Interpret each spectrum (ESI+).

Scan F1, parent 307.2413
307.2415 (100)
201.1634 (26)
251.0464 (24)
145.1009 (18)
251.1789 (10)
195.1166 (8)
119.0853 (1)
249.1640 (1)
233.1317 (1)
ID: Precursor loses C4H8 to 251.1789. By mass alone: 145.1009 C11H13+, 119.0853 C9H11+. No formula scored well. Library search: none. Elutes at 1235 s.

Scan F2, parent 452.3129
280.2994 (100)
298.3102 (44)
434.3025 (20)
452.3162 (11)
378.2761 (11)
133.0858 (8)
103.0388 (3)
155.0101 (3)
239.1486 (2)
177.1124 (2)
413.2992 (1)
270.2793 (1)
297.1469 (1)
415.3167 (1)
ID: A weak lead: LPE O-17:1, C22H46NO6P, [M+H]+. Elutes at 1272 s.
Annotated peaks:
- m/z 452.3162 C22H47NO6P+ (precursor)
- m/z 434.3025 C22H45NO5P+ (loss of H2O)
- m/z 378.2761 C19H41NO4P+ (loss of C3H6O2)
- m/z 298.3102 C19H40NO+
- m/z 280.2994 C19H38N+

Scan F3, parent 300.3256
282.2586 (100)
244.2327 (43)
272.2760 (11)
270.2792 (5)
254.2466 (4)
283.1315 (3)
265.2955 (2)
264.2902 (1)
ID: The ion is C19H42NO+. A better scan would help confirm this. Much of the strong signal is not assigned to this ion. Elutes at 1318 s.

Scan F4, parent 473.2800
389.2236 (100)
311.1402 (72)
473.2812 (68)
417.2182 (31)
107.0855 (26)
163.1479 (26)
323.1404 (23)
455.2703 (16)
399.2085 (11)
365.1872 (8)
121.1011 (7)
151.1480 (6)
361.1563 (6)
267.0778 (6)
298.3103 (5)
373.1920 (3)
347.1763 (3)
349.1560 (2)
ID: Precursor loses H2O to 455.2703, C4H8 to 417.2182. Candidate ion formulas, none certain: C28H42O4P+ 0.52. If right, neutral C28H41O4P, [M+H]+. Under C28H42O4P+: fragments: 455.2703 C28H40O3P+, 417.2182 C24H34O4P+, 399.2085 C24H32O3P+, 389.2236 C23H34O3P+, 365.1872 C20H30O4P+, 361.1563 C20H26O4P+, 323.1404 C17H24O4P+, 311.1402 C16H24O4P+, 267.0778 C13H16O4P+, 163.1479 C12H19+, 151.1480 C11H19+, 121.1011 C9H13+, 107.0855 C8H11+. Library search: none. Elutes at 1262 s.

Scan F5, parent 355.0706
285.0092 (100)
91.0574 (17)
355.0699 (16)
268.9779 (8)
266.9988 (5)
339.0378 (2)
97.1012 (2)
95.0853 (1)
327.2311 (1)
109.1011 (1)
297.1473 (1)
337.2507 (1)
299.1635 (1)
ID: Likely siloxane background ion. Elutes at 1278 s.

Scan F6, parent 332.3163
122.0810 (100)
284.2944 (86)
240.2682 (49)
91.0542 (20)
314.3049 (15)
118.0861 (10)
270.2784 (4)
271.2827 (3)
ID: Candidate ion formulas, none certain: C19H42NO3+ 0.81. If right, neutral C19H41NO3, [M+H]+. Under C19H42NO3+: main product ions: 314.3049 C19H40NO2+, 284.2944 C18H38NO+, 240.2682 C16H34N+, 122.0810 C4H12NO3+, 118.0861 C5H12NO2+, 91.0542 C7H7+. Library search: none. Elutes at 1227 s.

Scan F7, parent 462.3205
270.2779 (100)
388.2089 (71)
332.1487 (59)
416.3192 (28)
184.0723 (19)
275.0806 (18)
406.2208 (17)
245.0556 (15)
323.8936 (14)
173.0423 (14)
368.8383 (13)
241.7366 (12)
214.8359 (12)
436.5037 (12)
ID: Ion formula probably C27H44NO5+. Elutes at 1284 s.

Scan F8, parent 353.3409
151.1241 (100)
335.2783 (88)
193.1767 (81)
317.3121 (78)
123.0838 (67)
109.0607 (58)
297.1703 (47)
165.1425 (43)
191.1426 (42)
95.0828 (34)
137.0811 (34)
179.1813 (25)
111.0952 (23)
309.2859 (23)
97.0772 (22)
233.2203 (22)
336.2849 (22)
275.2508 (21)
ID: The ion is C23H45O2+. A better scan would help confirm this. Much of the strong signal is not assigned to this ion. Elutes at 1245 s.

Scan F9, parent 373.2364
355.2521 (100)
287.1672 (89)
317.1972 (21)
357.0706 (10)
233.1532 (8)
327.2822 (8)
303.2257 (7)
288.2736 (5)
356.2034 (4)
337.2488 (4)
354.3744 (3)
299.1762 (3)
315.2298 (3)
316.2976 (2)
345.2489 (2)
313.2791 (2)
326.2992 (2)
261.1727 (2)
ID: The ion is C23H33O4+. A better scan would help confirm this. Much of the strong signal is not assigned to this ion. Elutes at 1314 s.

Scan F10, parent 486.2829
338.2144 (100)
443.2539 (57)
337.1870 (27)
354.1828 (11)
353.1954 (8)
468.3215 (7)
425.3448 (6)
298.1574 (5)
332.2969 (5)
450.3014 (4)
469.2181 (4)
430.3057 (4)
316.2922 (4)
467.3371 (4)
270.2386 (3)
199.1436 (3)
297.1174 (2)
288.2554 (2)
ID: Ion formula probably C28H40NO6+. A better scan would help confirm this. Elutes at 1232 s.

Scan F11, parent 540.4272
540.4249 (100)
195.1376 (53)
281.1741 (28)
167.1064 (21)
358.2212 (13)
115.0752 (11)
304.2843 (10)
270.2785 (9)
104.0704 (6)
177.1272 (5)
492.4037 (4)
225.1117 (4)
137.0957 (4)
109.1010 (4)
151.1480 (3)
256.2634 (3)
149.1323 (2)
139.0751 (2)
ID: Ion formula probably C31H58NO6+. Elutes at 1280 s.
Annotated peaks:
- m/z 540.4249 C31H58NO6+ (precursor)
- m/z 492.4037 C30H54NO4+ (loss of CH4O2)
- m/z 358.2212 C18H32NO6+
- m/z 304.2843 C17H38NO3+
- m/z 281.1741 C16H25O4+
- m/z 270.2785 C17H36NO+
- m/z 256.2634 C16H34NO+
- m/z 225.1117 C12H17O4+
- m/z 195.1376 C12H19O2+
- m/z 177.1272 C12H17O+
- m/z 167.1064 C10H15O2+
- m/z 151.1480 C11H19+
- m/z 149.1323 C11H17+
- m/z 139.0751 C8H11O2+
- m/z 137.0957 C9H13O+
- m/z 115.0752 C6H11O2+
- m/z 109.1010 C8H13+
- m/z 104.0704 C4H10NO2+

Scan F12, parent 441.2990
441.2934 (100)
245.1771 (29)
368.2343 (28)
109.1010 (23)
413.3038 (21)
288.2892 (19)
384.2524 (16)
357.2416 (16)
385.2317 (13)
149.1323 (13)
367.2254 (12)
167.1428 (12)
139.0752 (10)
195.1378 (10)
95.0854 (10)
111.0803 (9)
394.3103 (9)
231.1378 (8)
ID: Precursor loses CO to 413.3038. By mass alone: 167.1428 C11H19O+, 149.1323 C11H17+, 111.0803 C7H11O+, 109.1010 C8H13+, 95.0854 C7H11+. No formula scored well. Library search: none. Elutes at 1297 s.

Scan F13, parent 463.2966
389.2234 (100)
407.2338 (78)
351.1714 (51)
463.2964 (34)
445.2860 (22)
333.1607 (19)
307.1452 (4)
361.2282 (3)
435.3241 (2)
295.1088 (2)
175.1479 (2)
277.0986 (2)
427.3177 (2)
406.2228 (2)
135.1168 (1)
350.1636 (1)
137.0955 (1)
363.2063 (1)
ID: Precursor loses H2O to 445.2860, C4H8 to 407.2338. Candidate ion formulas, none certain: C27H44O4P+ 0.43. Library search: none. Elutes at 1248 s.

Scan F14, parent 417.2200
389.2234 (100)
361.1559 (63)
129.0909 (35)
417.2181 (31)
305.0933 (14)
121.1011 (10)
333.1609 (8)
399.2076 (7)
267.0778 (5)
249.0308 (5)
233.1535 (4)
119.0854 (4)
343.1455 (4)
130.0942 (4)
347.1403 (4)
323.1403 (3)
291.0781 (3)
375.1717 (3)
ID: By mass alone: 129.0909 C7H13O2+, 121.1011 C9H13+. No formula scored well. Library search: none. Elutes at 1330 s.

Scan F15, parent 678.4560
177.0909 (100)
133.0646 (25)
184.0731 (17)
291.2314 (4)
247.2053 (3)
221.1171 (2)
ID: Ion formula probably C38H64NO9+. Elutes at 1258 s.
Annotated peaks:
- m/z 184.0731 C9H12O4+•
- m/z 177.0909 C11H13O2+
- m/z 133.0646 C9H9O+

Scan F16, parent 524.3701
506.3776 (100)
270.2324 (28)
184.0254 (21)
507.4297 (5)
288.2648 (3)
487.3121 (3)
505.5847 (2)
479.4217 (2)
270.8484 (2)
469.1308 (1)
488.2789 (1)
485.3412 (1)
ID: Ion formula probably C26H55NO7P+. A better scan would help confirm this. Much of the strong signal is not assigned to this ion. Elutes at 1271 s.

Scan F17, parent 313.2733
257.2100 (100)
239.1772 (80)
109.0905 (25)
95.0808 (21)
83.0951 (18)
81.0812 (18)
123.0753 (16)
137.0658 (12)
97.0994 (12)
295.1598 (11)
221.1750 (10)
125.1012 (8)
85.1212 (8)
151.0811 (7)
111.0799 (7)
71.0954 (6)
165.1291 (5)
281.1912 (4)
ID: Ion formula probably C19H37O3+. Much of the strong signal is not assigned to this ion. Elutes at 1304 s.

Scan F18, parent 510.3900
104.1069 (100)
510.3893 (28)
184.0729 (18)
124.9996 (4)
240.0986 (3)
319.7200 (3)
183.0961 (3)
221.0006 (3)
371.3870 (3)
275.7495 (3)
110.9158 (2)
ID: Probably LPC O-18:0, C26H56NO6P, as [M+H]+. Elutes at 1390 s.
Annotated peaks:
- m/z 510.3893 C26H57NO6P+ (precursor)
- m/z 184.0729 C5H15NO4P+
- m/z 104.1069 C5H14NO+

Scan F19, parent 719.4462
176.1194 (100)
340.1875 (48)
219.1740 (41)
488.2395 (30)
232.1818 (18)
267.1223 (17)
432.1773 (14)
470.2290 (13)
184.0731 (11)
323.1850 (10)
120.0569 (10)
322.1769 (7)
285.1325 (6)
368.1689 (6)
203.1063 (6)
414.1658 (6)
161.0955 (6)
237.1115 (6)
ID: Candidate ion formulas, none certain: C39H63N2O10+ 0.19. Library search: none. Elutes at 1310 s.

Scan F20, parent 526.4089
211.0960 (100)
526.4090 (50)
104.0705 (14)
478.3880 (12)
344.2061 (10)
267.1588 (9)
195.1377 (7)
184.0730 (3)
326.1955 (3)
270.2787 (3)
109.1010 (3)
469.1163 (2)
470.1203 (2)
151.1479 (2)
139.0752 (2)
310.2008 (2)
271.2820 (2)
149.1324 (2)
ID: Ion formula probably C30H56NO6+. A better scan would help confirm this. Elutes at 1229 s.
Annotated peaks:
- m/z 526.4090 C30H56NO6+ (precursor)
- m/z 478.3880 C29H52NO4+ (loss of CH4O2)
- m/z 344.2061 C17H30NO6+
- m/z 267.1588 C15H23O4+
- m/z 211.0960 C11H15O4+
- m/z 195.1377 C12H19O2+
- m/z 104.0705 C4H10NO2+

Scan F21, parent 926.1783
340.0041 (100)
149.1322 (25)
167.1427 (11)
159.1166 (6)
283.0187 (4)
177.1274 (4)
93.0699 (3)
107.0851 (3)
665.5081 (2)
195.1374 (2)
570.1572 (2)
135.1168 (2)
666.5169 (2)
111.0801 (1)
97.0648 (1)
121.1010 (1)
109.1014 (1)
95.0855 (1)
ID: By mass alone: 167.1427 C11H19O+, 159.1166 C12H15+, 149.1322 C11H17+. No formula scored well. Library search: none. Elutes at 1256 s.

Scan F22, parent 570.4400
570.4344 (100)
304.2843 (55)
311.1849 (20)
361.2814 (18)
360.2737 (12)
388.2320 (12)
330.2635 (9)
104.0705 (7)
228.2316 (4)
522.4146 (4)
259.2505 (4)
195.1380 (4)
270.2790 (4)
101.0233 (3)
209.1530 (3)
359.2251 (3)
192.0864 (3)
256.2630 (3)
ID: By mass alone: 104.0705 C4H10NO2+, 101.0233 C4H5O3+. No formula scored well. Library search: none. Elutes at 1338 s.

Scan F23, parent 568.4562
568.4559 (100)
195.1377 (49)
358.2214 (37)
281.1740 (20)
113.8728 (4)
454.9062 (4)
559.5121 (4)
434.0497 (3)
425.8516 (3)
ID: Ion formula probably C33H62NO6+. Elutes at 1389 s.
Annotated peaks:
- m/z 568.4559 C33H62NO6+ (precursor)
- m/z 358.2214 C18H32NO6+
- m/z 281.1740 C16H25O4+
- m/z 195.1377 C12H19O2+

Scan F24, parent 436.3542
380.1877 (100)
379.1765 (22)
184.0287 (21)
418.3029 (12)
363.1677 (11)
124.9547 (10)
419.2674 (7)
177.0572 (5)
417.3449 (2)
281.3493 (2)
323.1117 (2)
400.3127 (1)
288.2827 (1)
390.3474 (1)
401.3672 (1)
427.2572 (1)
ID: The ion is C23H51NO4P+. A better scan would help confirm this. Elutes at 1319 s.

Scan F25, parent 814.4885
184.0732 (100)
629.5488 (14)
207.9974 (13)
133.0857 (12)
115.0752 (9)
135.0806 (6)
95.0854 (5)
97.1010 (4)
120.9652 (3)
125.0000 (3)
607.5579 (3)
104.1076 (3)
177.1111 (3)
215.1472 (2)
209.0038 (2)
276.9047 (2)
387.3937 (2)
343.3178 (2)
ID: By mass alone: 135.0806 C9H11O+, 133.0857 C6H13O3+, 115.0752 C6H11O2+. No formula scored well. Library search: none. Elutes at 1345 s.

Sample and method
Source: Homo sapiens
Acquired on: LTQ Orbitrap Velos
Preparation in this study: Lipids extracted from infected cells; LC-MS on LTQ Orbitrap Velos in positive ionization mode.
Material: cells
Strain: 2B4
Dose: MOI 5
Method: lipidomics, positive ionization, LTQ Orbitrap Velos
Time: 60 h post-infection
Treatment: icSARS-CoV infection
Data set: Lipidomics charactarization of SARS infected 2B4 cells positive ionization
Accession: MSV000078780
